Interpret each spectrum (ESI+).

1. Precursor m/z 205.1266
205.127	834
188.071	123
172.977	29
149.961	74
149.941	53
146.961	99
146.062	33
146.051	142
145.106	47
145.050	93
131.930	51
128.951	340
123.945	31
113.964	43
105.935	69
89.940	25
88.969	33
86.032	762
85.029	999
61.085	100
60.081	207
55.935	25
Ion formula C9H18NO4+; adduct and structure open. What was isolated is the M+1 isotope of that ion. RT 0.7 min.

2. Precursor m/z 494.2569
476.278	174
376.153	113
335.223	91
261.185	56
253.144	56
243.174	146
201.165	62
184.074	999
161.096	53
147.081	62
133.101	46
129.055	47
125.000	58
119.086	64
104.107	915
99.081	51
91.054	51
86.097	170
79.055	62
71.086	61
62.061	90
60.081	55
Small ions: 119.086 C9H11+, 104.107 C5H14NO+, 99.081 C6H11O+, 91.054 C7H7+, 86.097 C5H12N+, 79.055 C6H7+, 71.086 C5H11+, 62.061 C2H8NO+, 60.081 C3H10N+. Ranked ion formulas (unconfirmed): C26H40NO6S+, score 0.28. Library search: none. RT 7.7 min.

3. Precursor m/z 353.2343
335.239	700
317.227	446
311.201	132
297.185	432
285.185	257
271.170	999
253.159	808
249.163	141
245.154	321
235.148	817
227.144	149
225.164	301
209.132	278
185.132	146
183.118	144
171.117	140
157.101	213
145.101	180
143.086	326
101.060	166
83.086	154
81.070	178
Small ions: 145.101 C11H13+, 143.086 C11H11+, 101.060 C5H9O2+, 83.086 C6H11+, 81.070 C6H9+. No confident formula. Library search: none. RT 8.7 min.

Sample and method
MS platform: Q Exactive
Material: Beef
Extract: methanol-water 1:1
Method: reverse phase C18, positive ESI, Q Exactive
Study: Burger ingredients common human diet
Tags: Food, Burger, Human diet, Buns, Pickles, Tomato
